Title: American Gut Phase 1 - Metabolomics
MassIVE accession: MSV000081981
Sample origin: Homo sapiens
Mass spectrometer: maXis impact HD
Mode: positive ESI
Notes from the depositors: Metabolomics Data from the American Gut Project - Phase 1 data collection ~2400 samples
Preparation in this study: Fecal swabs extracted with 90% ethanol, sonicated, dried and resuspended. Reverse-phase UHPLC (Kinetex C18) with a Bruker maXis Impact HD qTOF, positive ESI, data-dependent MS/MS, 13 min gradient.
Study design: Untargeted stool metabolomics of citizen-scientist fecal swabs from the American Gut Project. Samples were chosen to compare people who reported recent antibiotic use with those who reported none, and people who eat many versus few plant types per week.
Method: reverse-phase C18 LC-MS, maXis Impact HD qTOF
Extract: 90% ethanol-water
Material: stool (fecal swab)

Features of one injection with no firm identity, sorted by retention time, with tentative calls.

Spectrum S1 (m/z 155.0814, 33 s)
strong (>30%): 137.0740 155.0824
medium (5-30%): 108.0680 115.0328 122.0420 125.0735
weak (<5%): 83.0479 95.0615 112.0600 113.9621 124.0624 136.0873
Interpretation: Ion C7H11N2O2+, likely [M+H]+ of C7H10N2O2; structure open.

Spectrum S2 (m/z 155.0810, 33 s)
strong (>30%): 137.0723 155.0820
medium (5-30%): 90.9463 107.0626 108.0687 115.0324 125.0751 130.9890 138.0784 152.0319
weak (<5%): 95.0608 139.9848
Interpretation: Ion formula C7H11N2O2+; adduct and structure open. A better scan would help confirm this.

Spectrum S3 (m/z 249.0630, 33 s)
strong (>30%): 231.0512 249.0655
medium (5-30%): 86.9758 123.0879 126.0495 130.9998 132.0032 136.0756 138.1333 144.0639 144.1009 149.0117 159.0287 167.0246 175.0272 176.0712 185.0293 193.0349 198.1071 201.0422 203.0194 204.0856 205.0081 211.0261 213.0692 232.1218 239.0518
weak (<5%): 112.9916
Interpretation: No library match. No formula scored well. Small ions: 136.0756 C8H10NO+.

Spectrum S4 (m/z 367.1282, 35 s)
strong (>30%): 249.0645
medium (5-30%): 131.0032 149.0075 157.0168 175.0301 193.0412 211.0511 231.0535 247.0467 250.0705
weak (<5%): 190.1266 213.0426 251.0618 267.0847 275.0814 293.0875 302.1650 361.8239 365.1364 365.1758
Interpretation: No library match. No formula scored well.

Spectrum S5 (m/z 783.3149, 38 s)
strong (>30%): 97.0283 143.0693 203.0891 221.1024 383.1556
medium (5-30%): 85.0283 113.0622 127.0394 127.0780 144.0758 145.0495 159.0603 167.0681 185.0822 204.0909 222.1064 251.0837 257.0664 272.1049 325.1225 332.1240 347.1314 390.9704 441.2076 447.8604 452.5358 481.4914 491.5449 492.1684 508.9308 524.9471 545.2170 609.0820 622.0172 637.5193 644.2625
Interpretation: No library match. No formula scored well. Small ions: 145.0495 C6H9O4+, 127.0394 C6H7O3+, 97.0283 C5H5O2+, 85.0283 C4H5O2+.

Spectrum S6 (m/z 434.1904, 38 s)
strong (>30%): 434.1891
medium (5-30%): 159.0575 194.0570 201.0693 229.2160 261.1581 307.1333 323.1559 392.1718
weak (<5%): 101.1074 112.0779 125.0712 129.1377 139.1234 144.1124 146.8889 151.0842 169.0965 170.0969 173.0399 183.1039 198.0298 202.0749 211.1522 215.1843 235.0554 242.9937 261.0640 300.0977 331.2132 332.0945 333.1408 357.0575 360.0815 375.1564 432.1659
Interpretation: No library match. No formula scored well. Small ions: 170.0969 C12H12N+, 139.1234 C8H15N2+, 125.0712 C6H9N2O+, 101.1074 C5H13N2+.

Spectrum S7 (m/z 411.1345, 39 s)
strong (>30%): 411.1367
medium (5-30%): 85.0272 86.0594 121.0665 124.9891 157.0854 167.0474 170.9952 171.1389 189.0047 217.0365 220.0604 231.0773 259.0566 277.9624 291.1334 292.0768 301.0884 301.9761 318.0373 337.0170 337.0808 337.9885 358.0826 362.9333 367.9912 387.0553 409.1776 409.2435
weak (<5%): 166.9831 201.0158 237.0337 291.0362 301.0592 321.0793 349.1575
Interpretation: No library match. No formula scored well.

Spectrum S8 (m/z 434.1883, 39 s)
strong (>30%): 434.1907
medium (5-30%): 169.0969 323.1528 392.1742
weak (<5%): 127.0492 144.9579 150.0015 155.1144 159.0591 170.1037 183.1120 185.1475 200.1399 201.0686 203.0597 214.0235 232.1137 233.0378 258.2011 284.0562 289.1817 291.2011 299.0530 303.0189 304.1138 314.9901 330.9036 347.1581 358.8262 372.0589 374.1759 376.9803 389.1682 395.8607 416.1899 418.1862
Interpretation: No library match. No formula scored well. Losses from the precursor: CH3NO to 389.1682. Small ions: 170.1037 C6H12N5O+, 169.0969 C8H13N2O2+.
